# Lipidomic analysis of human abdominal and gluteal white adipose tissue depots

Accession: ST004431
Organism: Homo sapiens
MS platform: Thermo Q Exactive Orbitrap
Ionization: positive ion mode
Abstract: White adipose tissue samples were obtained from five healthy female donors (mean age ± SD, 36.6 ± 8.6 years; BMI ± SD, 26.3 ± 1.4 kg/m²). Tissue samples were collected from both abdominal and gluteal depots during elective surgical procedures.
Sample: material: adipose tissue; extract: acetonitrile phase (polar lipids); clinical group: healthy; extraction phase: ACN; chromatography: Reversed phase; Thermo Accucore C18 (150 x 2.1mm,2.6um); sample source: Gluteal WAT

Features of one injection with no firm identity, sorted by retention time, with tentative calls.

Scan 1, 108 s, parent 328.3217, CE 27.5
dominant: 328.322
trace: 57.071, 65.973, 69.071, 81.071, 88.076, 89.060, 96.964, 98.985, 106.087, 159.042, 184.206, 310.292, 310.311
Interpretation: Composition C20H42NO2+; not identified further. The spectrum may be mixed.
Peak formulas, by exact mass: 57.071 = C4H9+; 69.071 = C5H9+; 81.071 = C6H9+; 184.206 = C12H26N+ (C8H16O2 lost); 310.311 = C20H40NO+ (H2O lost); 328.322 = C20H42NO2+ precursor

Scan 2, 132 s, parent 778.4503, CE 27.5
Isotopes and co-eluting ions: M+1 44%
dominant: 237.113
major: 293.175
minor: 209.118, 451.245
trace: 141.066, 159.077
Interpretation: By mass alone: 159.077 C6H11N2O3+, 141.066 C6H9N2O2+.

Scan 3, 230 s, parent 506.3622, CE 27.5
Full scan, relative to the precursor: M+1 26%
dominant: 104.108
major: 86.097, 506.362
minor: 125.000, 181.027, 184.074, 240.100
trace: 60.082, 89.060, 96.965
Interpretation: Probably LPC O-18:2, C26H52NO6P, as [M+H]+.
Peak formulas, by exact mass: 60.082 = C3H10N+; 86.097 = C5H12N+; 104.108 = C5H14NO+; 125.000 = C2H6O4P+; 181.027 = C5H10O5P+; 184.074 = C5H15NO4P+; 240.100 = C8H19NO5P+; 506.362 = C26H53NO6P+ precursor

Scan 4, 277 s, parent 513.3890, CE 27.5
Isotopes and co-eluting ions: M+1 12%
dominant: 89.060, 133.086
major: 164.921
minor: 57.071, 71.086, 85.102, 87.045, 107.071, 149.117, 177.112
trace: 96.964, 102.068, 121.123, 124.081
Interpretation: By mass alone: 149.117 C7H17O3+, 133.086 C6H13O3+, 107.071 C4H11O3+, 89.060 C4H9O2+, 87.045 C4H7O2+, 85.102 C6H13+, 71.086 C5H11+. Often a marker: 133.086 (polyethylene glycol unit), 89.060 (polyethylene glycol unit); isomers are possible.

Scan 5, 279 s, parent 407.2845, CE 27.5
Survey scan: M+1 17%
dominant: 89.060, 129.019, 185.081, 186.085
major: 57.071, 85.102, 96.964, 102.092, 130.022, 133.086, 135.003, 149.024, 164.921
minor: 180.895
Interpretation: Composition C20H40NO7+; not identified further. What was isolated is the M+1 isotope of that ion.

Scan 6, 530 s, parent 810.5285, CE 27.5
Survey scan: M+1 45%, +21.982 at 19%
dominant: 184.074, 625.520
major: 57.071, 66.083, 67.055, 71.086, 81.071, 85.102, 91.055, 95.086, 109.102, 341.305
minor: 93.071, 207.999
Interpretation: Composition C44H77NO10P+; not identified further. Class: Glycerophospholipids.
Peak formulas, by exact mass: 57.071 = C4H9+; 67.055 = C5H7+; 71.086 = C5H11+; 81.071 = C6H9+; 85.102 = C6H13+; 91.055 = C7H7+; 93.071 = C7H9+; 95.086 = C7H11+; 109.102 = C8H13+; 184.074 = C5H15NO4P+; 341.305 = C21H41O3+

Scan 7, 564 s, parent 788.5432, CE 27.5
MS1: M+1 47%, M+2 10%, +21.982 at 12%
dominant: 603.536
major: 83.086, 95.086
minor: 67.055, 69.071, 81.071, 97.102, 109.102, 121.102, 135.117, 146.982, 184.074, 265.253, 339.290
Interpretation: A weak lead: PS 36:2, C42H78NO10P, [M+H]+.
Peak formulas, by exact mass: 67.055 = C5H7+; 69.071 = C5H9+; 81.071 = C6H9+; 83.086 = C6H11+; 95.086 = C7H11+; 97.102 = C7H13+; 109.102 = C8H13+; 121.102 = C9H13+; 135.117 = C10H15+; 184.074 = C5H15NO4P+; 265.253 = C18H33O+; 339.290 = C21H39O3+; 603.536 = C39H71O4+ (C3H8NO6P lost)

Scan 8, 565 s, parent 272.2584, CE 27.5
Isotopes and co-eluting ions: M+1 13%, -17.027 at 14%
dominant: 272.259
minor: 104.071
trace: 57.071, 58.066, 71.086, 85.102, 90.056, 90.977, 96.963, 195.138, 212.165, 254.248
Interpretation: Tentatively 2-(Dodecyldimethylammonio)acetate, CCCCCCCCCCCC[N+](C)(C)CC(=O)[O-] or a related isomer (C16H33NO2, [M+H]+). Class: Carboxylic acids and derivatives.
Peak formulas, by exact mass: 57.071 = C4H9+; 58.066 = C3H8N+; 71.086 = C5H11+; 85.102 = C6H13+ (C10H21NO2 lost); 90.056 = C3H8NO2+ (C13H26 lost); 104.071 = C4H10NO2+ (C12H24 lost); 254.248 = C16H32NO+ (H2O lost); 272.259 = C16H34NO2+ precursor
Candidates for C16H33NO2 [M+H]+, with the chance of each: 0.68 2-(Dodecyldimethylammonio)acetate, CCCCCCCCCCCC[N+](C)(C)CC(=O)[O-]; 0.32 something else

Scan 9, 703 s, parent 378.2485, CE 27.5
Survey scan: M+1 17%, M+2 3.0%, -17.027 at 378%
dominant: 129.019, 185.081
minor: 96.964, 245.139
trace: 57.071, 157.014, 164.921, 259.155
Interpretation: Likely Tributyl citrate, CCCCOC(=O)CC(O)(CC(=O)OCCCC)C(=O)OCCCC (C18H32O7, [M+NH4]+). Class: Carboxylic acids and derivatives.
Peak formulas, by exact mass: 57.071 = C4H9+ (piece *CCCC); 129.019 = C5H5O4+; 157.014 = C6H5O5+; 185.081 = C9H13O4+ (C9H23NO3 lost); 245.139 = C12H21O5+ (piece *C(O)(CC(=O)OCCCC)C(=O)OCCCC); 259.155 = C13H23O5+ (C5H13NO2 lost)
Candidates for C18H32O7 [M+NH4]+, with the chance of each: 0.73 Tributyl citrate, CCCCOC(=O)CC(O)(CC(=O)OCCCC)C(=O)OCCCC; 0.05 tris(2-methylpropyl) 2-hydroxypropane-1,2,3-tricarboxylate, CC(C)COC(=O)CC(O)(CC(=O)OCC(C)C)C(=O)OCC(C)C; 0.03 dibutyl 2-(1-butylperoxyethenyl)-2-hydroxybutanedioate, C=C(OOCCCC)C(O)(CC(=O)OCCCC)C(=O)OCCCC; 0.19 something else

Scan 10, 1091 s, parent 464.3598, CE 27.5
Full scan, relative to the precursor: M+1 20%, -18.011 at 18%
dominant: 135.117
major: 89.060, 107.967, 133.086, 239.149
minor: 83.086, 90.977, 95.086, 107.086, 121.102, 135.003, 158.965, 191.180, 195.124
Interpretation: Ion formula probably C24H50NO7+. This spectrum alone may not be enough to confirm it.
Peak formulas, by exact mass: 83.086 = C6H11+; 95.086 = C7H11+; 107.086 = C8H11+; 121.102 = C9H13+; 135.117 = C10H15+; 191.180 = C14H23+; 195.124 = C8H19O5+; 239.149 = C10H23O6+
Candidates for C24H46O7 [M+NH4]+, with the chance of each: 0.48 Tetraethylene glycol di(2-ethylhexanoate), CCCCC(CC)C(=O)OCCOCCOCCOCCOC(=O)C(CC)CCCC; 0.03 2-[2-[2-(2-octanoyloxyethoxy)ethoxy]ethoxy]ethyl octanoate, CCCCCCCC(=O)OCCOCCOCCOCCOC(=O)CCCCCCC; 0.49 something else

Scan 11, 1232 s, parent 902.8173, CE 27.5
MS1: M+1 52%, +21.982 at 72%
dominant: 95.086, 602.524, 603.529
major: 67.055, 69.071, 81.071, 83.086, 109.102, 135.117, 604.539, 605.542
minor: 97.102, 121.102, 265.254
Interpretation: Composition C57H108NO6+; not identified further.
Peak formulas, by exact mass: 67.055 = C5H7+; 69.071 = C5H9+; 81.071 = C6H9+; 83.086 = C6H11+; 95.086 = C7H11+; 97.102 = C7H13+; 109.102 = C8H13+; 121.102 = C9H13+; 135.117 = C10H15+; 265.254 = C18H33O+

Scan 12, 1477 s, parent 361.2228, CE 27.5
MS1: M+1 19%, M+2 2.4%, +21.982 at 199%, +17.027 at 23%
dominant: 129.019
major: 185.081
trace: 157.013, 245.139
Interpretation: Likely Tributyl citrate, CCCCOC(=O)CC(O)(CC(=O)OCCCC)C(=O)OCCCC (C18H32O7, [M+H]+).
Peak formulas, by exact mass: 129.019 = C5H5O4+; 157.013 = C6H5O5+; 185.081 = C9H13O4+ (C9H20O3 lost); 245.139 = C12H21O5+ (piece *C(O)(CC(=O)OCCCC)C(=O)OCCCC)
Candidates for C18H32O7 [M+H]+, with the chance of each: 0.83 Tributyl citrate, CCCCOC(=O)CC(O)(CC(=O)OCCCC)C(=O)OCCCC; 0.05 tris(2-methylpropyl) 2-hydroxypropane-1,2,3-tricarboxylate, CC(C)COC(=O)CC(O)(CC(=O)OCC(C)C)C(=O)OCC(C)C; 0.12 something else

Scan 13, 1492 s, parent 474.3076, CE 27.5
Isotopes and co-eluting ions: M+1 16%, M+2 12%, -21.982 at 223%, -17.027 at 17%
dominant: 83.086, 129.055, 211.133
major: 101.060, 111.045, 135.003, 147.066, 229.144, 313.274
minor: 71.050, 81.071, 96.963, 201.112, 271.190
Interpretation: Ion formula probably C24H44NO8+.
Peak formulas, by exact mass: 71.050 = C4H7O+; 81.071 = C6H9+; 83.086 = C6H11+; 101.060 = C5H9O2+; 111.045 = C6H7O2+; 129.055 = C6H9O3+; 147.066 = C6H11O4+; 201.112 = C10H17O4+; 211.133 = C12H19O3+; 229.144 = C12H21O4+; 313.274 = C19H37O3+ (C5H7NO5 lost)

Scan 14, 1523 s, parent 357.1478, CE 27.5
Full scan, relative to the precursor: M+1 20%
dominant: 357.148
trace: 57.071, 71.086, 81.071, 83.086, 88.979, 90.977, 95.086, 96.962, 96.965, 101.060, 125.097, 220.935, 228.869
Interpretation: By mass alone: 125.097 C8H13O+, 101.060 C5H9O2+, 95.086 C7H11+, 83.086 C6H11+, 81.071 C6H9+, 71.086 C5H11+.

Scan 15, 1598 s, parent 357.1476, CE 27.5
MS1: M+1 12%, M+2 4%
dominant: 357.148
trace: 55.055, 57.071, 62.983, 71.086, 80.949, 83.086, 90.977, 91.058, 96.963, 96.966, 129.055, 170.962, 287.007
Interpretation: By mass alone: 129.055 C6H9O3+, 83.086 C6H11+.

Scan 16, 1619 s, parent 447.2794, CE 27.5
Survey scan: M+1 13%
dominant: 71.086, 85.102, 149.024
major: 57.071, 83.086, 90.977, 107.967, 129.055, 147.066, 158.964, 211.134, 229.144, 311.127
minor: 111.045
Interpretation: C22H40NO8+; most likely C22H36O8 as [M+NH4]+. No structure assigned. What was isolated is the M+1 isotope of that ion.

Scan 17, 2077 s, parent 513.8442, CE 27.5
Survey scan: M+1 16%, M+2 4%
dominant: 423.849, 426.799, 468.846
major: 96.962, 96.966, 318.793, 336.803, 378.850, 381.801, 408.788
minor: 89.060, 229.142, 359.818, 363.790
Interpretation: Reads as inorganic or metal-containing ion.

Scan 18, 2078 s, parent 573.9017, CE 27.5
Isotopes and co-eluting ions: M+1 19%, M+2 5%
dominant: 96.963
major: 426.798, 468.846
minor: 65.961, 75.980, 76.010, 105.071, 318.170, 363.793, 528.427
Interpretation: Reads as inorganic or metal-containing ion.

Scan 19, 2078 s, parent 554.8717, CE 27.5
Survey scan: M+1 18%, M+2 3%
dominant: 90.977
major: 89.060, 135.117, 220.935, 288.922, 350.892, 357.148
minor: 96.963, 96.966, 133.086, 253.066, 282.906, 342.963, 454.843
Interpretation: Reads as inorganic or metal-containing ion.

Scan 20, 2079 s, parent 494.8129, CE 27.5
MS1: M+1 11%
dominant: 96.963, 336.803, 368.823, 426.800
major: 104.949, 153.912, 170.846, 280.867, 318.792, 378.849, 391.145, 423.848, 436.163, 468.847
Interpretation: Reads as inorganic or metal-containing ion.
